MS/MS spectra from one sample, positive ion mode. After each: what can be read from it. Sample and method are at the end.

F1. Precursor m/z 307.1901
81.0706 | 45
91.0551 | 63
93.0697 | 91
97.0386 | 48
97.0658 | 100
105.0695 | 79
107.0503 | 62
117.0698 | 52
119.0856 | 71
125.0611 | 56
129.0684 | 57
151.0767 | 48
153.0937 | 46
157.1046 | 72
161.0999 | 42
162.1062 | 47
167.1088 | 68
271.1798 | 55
Tentative composition C18H27O4+. RT = 6.7 min

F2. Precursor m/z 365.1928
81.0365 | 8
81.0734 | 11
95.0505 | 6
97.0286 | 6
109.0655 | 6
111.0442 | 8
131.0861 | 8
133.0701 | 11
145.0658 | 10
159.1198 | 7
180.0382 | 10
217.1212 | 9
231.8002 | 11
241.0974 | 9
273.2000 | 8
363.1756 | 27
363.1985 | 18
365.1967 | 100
Fragments with one fitting formula: 131.0861 C10H11+, 111.0442 C6H7O2+, 109.0655 C7H9O+, 97.0286 C5H5O2+. RT = 6.7 min

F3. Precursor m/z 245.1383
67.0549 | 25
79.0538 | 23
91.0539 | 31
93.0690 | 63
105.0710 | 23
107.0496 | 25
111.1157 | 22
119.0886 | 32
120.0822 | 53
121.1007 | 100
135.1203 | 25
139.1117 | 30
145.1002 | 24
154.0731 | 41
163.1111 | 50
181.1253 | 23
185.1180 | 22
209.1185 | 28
Neutral losses: 2 H2O to 209.1185, C2H4O2 to 185.1180. Fragments with one fitting formula: 139.1117 C9H15O+, 121.1007 C9H13+, 79.0538 C6H7+, 67.0549 C5H7+. RT = 6.8 min

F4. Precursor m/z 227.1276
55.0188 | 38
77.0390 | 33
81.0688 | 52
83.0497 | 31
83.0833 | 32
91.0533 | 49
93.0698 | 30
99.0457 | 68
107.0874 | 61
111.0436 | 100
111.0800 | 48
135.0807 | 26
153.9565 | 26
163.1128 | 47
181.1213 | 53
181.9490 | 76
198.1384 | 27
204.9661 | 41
Composition C12H19O4+; not identified further. Much of the strong signal is not assigned to this ion. RT = 6.9 min

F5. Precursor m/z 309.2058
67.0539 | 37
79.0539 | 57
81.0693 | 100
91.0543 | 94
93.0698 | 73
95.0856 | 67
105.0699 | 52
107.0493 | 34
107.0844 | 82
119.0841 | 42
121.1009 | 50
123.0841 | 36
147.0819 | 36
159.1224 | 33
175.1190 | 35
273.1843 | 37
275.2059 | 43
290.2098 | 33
Composition C18H29O4+; not identified further. RT = 7.1 min

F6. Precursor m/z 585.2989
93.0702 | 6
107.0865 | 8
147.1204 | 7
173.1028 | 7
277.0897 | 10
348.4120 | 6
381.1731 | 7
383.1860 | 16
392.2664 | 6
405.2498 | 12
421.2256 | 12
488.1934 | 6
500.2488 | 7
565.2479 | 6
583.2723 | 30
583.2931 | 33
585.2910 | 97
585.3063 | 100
Fragments with one fitting formula: 173.1028 C6H13N4O2+, 93.0702 C7H9+. RT = 7.1 min

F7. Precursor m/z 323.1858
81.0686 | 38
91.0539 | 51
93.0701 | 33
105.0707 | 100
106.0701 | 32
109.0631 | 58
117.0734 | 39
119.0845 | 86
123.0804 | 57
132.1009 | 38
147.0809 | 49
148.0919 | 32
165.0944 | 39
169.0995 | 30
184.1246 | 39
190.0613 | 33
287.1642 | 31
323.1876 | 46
Tentative composition C18H27O5+. RT = 7.2 min

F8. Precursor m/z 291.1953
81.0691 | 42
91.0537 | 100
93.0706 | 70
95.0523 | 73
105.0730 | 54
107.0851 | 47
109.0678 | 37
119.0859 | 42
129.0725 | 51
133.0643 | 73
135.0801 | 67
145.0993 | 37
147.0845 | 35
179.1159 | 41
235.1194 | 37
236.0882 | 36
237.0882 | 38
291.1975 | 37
Fragments with one fitting formula: 119.0859 C9H11+, 107.0851 C8H11+, 93.0706 C7H9+, 91.0537 C7H7+. RT = 7.2 min

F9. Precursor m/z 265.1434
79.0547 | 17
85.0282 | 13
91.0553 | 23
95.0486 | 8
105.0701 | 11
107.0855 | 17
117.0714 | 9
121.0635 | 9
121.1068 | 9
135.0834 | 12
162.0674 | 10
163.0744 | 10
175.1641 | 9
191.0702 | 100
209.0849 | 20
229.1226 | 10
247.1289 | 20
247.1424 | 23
Likely formula C15H20O4 ([M+H]+, ion C15H21O4+). RT = 7.3 min.
Annotated peaks: 229.1226 C15H17O2+; 191.0702 C11H11O3+; 107.0855 C8H11+; 105.0701 C8H9+; 95.0486 C6H7O+; 91.0553 C7H7+; 85.0282 C4H5O2+; 79.0547 C6H7+

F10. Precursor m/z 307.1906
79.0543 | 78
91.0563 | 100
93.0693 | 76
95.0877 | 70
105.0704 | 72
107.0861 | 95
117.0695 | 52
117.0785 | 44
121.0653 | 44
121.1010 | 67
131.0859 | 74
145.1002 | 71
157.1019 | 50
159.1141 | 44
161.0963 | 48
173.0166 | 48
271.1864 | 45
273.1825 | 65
Composition C18H27O4+; not identified further. RT = 7.3 min

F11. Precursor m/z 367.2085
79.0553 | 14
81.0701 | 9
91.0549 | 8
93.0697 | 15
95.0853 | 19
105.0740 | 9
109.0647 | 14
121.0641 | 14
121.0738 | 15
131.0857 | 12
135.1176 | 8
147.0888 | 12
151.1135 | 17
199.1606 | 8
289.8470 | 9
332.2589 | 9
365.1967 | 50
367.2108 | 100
Fragments with one fitting formula: 135.1176 C10H15+, 131.0857 C10H11+, 109.0647 C7H9O+, 95.0853 C7H11+, 93.0697 C7H9+, 91.0549 C7H7+, 81.0701 C6H9+. RT = 7.4 min

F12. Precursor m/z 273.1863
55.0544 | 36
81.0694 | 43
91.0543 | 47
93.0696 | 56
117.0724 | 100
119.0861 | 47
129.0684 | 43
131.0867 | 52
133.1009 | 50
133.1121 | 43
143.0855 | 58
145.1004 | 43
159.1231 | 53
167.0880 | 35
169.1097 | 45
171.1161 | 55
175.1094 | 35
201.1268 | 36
Tentative composition C18H25O2+. This ion alone may not settle the call. RT = 7.5 min

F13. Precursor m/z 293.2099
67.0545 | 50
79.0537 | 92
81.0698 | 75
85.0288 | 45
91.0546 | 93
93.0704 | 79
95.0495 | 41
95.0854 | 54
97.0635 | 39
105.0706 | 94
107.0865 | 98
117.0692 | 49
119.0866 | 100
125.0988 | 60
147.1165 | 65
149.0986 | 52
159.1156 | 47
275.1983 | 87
Likely formula C18H28O3 ([M+H]+, ion C18H29O3+). RT = 7.6 min.
Annotated peaks: 147.1165 C11H15+; 119.0866 C9H11+; 117.0692 C9H9+; 107.0865 C8H11+; 105.0706 C8H9+; 95.0854 C7H11+; 95.0495 C6H7O+; 93.0704 C7H9+; 91.0546 C7H7+; 85.0288 C4H5O2+; 81.0698 C6H9+; 79.0537 C6H7+; 67.0545 C5H7+

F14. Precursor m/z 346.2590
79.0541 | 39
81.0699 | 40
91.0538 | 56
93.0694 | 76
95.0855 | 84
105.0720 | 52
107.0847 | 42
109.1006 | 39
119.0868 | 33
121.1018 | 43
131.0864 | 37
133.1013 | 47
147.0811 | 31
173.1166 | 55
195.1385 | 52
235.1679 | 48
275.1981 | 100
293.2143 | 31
Tentative composition C18H36NO5+. RT = 7.6 min.
Annotated peaks: 173.1166 C9H17O3+; 147.0811 C10H11O+; 133.1013 C10H13+; 131.0864 C10H11+; 121.1018 C9H13+; 109.1006 C8H13+; 107.0847 C8H11+; 95.0855 C7H11+; 93.0694 C7H9+; 91.0538 C7H7+; 81.0699 C6H9+; 79.0541 C6H7+

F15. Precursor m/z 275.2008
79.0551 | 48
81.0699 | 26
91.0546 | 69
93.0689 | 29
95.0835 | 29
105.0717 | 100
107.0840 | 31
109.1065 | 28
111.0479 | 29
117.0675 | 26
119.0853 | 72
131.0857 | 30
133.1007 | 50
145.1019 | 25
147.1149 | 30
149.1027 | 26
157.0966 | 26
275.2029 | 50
Fragments with one fitting formula: 145.1019 C11H13+, 133.1007 C10H13+, 131.0857 C10H11+, 119.0853 C9H11+, 91.0546 C7H7+, 81.0699 C6H9+. RT = 7.7 min

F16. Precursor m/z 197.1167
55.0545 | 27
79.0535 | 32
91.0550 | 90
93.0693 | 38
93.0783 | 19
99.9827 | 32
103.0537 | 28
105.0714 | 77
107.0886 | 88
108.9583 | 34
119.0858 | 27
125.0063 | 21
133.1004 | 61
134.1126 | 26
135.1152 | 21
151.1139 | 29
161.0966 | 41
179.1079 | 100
Neutral losses: 2 H2O to 161.0966, CH2O2 + H2O to 133.1004. Fragments with one fitting formula: 119.0858 C9H11+, 93.0693 C7H9+, 55.0545 C4H7+. RT = 7.7 min

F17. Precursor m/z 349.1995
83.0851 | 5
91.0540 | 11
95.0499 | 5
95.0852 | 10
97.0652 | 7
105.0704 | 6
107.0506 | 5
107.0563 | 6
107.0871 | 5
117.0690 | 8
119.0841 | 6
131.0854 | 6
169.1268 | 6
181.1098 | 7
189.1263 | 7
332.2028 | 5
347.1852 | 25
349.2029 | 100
Tentative composition C20H29O5+. RT = 7.7 min

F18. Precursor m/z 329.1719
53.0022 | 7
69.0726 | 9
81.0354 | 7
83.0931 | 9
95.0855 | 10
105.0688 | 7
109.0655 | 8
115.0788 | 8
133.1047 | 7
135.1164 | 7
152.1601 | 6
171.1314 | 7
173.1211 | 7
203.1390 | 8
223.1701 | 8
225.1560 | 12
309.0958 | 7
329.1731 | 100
Tentative composition C18H26NaO4+. RT = 7.8 min

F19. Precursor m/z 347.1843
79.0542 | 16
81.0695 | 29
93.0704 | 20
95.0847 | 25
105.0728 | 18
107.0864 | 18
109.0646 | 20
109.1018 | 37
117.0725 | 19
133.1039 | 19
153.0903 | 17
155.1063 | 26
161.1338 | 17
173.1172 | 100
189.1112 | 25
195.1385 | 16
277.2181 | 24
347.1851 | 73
Tentative composition C18H28NaO5+. RT = 7.9 min.
Annotated peaks: 347.1851 precursor; 195.1385 C12H19O2+; 173.1172 C9H17O3+; 155.1063 C9H15O2+; 153.0903 C9H13O2+; 109.1018 C8H13+; 109.0646 C7H9O+; 107.0864 C8H11+; 95.0847 C7H11+; 93.0704 C7H9+; 81.0695 C6H9+; 79.0542 C6H7+

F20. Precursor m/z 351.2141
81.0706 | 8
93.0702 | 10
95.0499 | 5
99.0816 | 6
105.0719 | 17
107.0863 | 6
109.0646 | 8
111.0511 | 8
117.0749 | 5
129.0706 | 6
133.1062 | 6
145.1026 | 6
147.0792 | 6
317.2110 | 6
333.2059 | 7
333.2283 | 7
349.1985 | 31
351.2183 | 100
Fragments with one fitting formula: 129.0706 C10H9+, 107.0863 C8H11+, 95.0499 C6H7O+, 93.0702 C7H9+, 81.0706 C6H9+. RT = 7.9 min

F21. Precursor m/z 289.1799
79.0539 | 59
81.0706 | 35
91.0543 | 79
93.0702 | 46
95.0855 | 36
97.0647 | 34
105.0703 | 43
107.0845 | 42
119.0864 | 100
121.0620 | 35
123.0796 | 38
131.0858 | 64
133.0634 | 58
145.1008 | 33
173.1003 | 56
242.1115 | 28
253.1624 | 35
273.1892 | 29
Composition C18H25O3+; not identified further. RT = 8.0 min

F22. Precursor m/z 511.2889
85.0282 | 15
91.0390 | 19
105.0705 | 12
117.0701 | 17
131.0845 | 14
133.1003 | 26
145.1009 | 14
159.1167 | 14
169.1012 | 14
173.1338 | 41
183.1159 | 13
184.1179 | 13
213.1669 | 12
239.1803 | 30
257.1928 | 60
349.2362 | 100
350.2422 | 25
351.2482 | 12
Neutral losses: C6H10O5 to 349.2362. Fragments with one fitting formula: 169.1012 C13H13+, 159.1167 C12H15+, 145.1009 C11H13+, 117.0701 C9H9+, 105.0705 C8H9+, 91.0390 C3H7O3+, 85.0282 C4H5O2+. RT = 8.2 min

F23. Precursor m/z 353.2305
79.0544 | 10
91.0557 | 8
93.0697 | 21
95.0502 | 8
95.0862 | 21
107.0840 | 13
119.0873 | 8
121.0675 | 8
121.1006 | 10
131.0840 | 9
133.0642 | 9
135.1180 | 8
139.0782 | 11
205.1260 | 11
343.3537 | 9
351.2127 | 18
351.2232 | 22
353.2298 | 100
Fragments with one fitting formula: 95.0862 C7H11+, 93.0697 C7H9+, 79.0544 C6H7+. RT = 8.3 min

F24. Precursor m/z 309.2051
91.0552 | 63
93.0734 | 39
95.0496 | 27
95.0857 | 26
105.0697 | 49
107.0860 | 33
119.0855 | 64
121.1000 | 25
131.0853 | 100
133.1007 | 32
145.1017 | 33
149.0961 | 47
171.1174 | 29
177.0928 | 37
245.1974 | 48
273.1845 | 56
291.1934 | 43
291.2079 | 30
Tentative composition C18H29O4+. RT = 8.3 min.
Annotated peaks: 273.1845 C18H25O2+; 149.0961 C10H13O+; 145.1017 C11H13+; 133.1007 C10H13+; 131.0853 C10H11+; 119.0855 C9H11+; 107.0860 C8H11+; 105.0697 C8H9+; 95.0857 C7H11+; 95.0496 C6H7O+; 91.0552 C7H7+

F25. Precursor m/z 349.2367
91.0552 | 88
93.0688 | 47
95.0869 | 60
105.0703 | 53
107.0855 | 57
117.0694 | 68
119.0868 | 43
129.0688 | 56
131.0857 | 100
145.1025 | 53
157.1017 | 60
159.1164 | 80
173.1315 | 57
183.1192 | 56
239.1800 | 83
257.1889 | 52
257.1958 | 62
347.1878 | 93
Likely formula C21H32O4 ([M+H]+, ion C21H33O4+). RT = 8.3 min

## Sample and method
Source: Dictyotales
Acquired on: UHPLC-ESI-MS qTof
Preparation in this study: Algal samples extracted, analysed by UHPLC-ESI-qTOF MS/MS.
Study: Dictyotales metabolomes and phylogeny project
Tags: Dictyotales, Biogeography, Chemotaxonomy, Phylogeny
